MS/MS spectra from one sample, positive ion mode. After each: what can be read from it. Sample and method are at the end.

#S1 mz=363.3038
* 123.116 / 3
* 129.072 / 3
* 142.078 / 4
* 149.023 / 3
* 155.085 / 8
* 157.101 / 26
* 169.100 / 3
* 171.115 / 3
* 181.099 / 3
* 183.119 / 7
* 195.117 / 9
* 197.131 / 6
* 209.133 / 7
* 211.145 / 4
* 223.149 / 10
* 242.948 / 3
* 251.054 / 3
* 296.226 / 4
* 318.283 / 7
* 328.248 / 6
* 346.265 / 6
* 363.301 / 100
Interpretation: Tentative formulas, best first: C27H39+, score 0.70. If C27H39+: peaks explained: 223.149 C17H19+, 209.133 C16H17+, 195.117 C15H15+, 169.100 C13H13+, 157.101 C12H13+, 155.085 C12H11+. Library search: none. tR 540 s.

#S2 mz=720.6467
* 311.258 / 2
* 313.274 / 1
* 337.274 / 2
* 339.291 / 10 <C21H39O3+>
* 341.305 / 2
* 365.306 / 2
* 367.317 / 1
* 393.338 / 1
* 395.351 / 2
* 419.354 / 2
* 421.366 / 11 <C27H49O3+>
* 423.382 / 3
* 447.384 / 1
* 449.399 / 5 <C29H53O3+>
* 685.612 / 100 <C45H81O4+ (loss of H2O + NH3)>
* 703.621 / 12 <C45H83O5+ (loss of NH3)>
* 720.649 / 43 <C45H86NO5+ precursor>
Interpretation: Ion formula probably C45H86NO5+. tR 542 s.

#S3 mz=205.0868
* 57.075 / 1
* 65.039 / 2
* 78.954 / 2
* 84.999 / 1
* 93.034 / 4
* 121.027 / 5
* 122.942 / 2
* 124.085 / 1
* 127.954 / 4
* 128.953 / 2
* 149.024 / 100 <C8H5O3+ (loss of C4H8)>
* 163.968 / 10
* 169.970 / 6
* 170.968 / 1
* 205.086 / 4 <C12H13O3+ precursor>
Interpretation: [M+H-H2O]+ of C12H14O4; probably Monobutyl phthalate, CCCCOC(=O)c1ccccc1C(=O)O or a near isomer. (p = 0.83). tR 545 s.
Chance of each structure for C12H14O4 [M+H-H2O]+: Monobutyl phthalate, CCCCOC(=O)c1ccccc1C(=O)O: 0.40; other: 0.60

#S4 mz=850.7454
* 129.055 / 1
* 320.330 / 1
* 439.303 / 3
* 467.338 / 3
* 533.456 / 3
* 535.472 / 2
* 547.471 / 2
* 549.485 / 6 <C35H65O4+>
* 551.429 / 38 <C33H59O6+>
* 559.466 / 2
* 561.485 / 5 <C36H65O4+>
* 563.501 / 10 <C36H67O4+>
* 565.492 / 2
* 573.489 / 3
* 575.502 / 100 <C37H67O4+>
* 577.506 / 11
* 579.461 / 28 <C35H63O6+>
* 591.525 / 3
* 703.551 / 5
* 797.697 / 1
* 815.706 / 17
* 833.685 / 15
Interpretation: Ion formula probably C52H100NO7+. tR 547 s.

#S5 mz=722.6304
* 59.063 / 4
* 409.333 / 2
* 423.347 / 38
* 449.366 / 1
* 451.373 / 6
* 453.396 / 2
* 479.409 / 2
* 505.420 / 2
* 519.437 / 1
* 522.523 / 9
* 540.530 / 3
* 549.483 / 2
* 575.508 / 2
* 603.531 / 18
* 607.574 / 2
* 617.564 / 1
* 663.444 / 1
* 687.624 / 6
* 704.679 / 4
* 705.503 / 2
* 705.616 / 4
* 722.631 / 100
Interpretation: Formula: undetermined. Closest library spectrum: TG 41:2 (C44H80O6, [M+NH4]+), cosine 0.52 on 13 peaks; too weak to name it. tR 548 s.

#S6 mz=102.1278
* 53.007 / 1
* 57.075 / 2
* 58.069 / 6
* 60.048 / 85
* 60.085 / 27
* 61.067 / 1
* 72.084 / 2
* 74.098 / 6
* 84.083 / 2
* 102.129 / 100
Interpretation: Ion formula probably C6H16N+. tR 550 s.

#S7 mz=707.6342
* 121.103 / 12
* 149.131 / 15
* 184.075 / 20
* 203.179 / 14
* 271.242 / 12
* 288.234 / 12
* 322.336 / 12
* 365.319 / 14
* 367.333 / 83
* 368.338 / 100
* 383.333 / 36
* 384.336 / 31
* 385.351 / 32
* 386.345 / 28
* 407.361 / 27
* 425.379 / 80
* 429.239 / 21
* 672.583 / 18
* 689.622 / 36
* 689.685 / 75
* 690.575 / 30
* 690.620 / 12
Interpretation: Ion formula probably C48H83O3+. A better scan would help confirm this. tR 554 s.

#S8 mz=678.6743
* 252.268 / 1
* 264.268 / 14 <C18H34N+>
* 280.299 / 4 <C19H38N+>
* 282.279 / 2
* 292.299 / 34 <C20H38N+>
* 310.311 / 7 <C20H40NO+>
* 362.359 / 1
* 368.389 / 1
* 376.393 / 2
* 630.653 / 4
* 642.653 / 17 <C44H84NO+ (loss of 2 H2O)>
* 643.638 / 17 <C44H83O2+ (loss of H2O + NH3)>
* 660.662 / 100 <C44H86NO2+ (loss of H2O)>
* 678.674 / 28 <C44H88NO3+ precursor>
Interpretation: Tentatively the lipid Cer 44:1;O2 (C44H87NO3, [M+H]+). (p = 0.65). tR 556 s.

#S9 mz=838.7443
* 313.273 / 7 <C19H37O3+>
* 339.288 / 6 <C21H39O3+>
* 521.455 / 12 <C33H61O4+>
* 523.471 / 3
* 537.452 / 2
* 538.454 / 3
* 539.452 / 4
* 547.470 / 15
* 549.486 / 48 <C35H65O4+>
* 550.489 / 2
* 551.501 / 23 <C35H67O4+>
* 563.502 / 2
* 564.466 / 3
* 565.478 / 7
* 567.494 / 2
* 577.517 / 100 <C37H69O4+>
* 578.520 / 2
* 579.524 / 5
* 595.527 / 2
* 803.708 / 7 <C51H95O6+ (loss of H2O + NH3)>
* 821.719 / 11 <C51H97O7+ (loss of NH3)>
* 838.744 / 64 <C51H100NO7+ precursor>
Interpretation: Likely formula C51H96O7 ([M+NH4]+, ion C51H100NO7+). Class: Glycerolipids. (p = 0.90). tR 557 s.

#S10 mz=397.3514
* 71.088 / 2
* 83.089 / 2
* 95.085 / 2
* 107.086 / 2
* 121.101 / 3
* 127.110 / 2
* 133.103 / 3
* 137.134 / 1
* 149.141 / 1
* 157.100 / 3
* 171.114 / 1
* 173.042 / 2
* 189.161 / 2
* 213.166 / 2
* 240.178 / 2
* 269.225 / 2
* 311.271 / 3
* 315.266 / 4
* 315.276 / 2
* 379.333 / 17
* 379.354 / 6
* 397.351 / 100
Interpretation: Low-mass fragments fit 121.101 C9H13+, 107.086 C8H11+, 95.085 C7H11+. Formula: undetermined. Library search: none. tR 558 s.

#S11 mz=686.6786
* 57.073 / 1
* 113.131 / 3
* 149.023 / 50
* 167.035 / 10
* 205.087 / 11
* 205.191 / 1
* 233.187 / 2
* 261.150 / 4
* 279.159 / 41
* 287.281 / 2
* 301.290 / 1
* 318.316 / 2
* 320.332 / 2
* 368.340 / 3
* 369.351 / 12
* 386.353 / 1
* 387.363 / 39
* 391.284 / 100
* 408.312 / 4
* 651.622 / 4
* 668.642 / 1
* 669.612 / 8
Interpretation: Ion formula probably C46H88NO2+. Another ion of the same compound would help confirm this. Some main peaks are unassigned, so the spectrum may be mixed. tR 559 s.

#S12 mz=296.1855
* 121.029 / 4
* 149.023 / 100 <C8H5O3+ (loss of C8H21NO)>
* 205.085 / 17
* 279.158 / 21 <C16H23O4+ (loss of NH3)>
Interpretation: [M+NH4]+ of C16H22O4; probably Dibutyl phthalate, CCCCOC(=O)c1ccccc1C(=O)OCCCC or a near isomer. Class: Benzene and substituted derivatives. (p = 0.90). tR 563 s.
Chance of each structure for C16H22O4 [M+NH4]+: Dibutyl phthalate, CCCCOC(=O)c1ccccc1C(=O)OCCCC: 0.45; Diisobutyl phthalate, CC(C)COC(=O)c1ccccc1C(=O)OCC(C)C: 0.03; other: 0.52

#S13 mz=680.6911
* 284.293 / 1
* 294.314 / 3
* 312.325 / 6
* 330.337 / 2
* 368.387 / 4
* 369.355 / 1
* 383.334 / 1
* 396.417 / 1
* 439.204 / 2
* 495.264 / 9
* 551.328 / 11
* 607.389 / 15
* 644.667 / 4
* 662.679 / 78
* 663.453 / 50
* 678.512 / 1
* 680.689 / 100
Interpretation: Likely formula C44H89NO3 ([M+H]+, ion C44H90NO3+). tR 564 s.

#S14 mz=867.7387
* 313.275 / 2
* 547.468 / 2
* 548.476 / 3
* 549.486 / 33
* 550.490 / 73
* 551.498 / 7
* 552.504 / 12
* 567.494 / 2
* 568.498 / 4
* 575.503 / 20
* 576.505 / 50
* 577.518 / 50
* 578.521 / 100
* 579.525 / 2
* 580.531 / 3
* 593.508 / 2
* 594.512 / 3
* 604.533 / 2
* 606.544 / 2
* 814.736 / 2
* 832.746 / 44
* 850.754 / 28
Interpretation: Ion formula probably C56H99O6+. tR 564 s.

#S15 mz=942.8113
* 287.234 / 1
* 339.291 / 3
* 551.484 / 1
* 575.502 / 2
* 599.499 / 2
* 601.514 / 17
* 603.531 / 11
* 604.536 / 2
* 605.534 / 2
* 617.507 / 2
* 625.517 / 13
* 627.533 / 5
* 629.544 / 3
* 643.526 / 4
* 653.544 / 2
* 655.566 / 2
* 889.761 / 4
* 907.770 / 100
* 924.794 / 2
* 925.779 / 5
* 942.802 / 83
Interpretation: Formula: undetermined. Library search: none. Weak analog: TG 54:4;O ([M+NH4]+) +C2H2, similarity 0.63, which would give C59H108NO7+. tR 565 s.

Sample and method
Species: Homo sapiens
Medium: delipidated serum DMEM
Dose: 200 uM
Method: positive mode QTOF
Time: 24 hours
Genotype: LOC antisense knockdown
Material: cells
Strain: HuH-7_Lok
Treatment: BSA-oleic acid
Project: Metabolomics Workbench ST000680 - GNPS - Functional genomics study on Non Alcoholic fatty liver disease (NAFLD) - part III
Keywords: Metabolomics Workbench, ST000680, MS analysis
Repository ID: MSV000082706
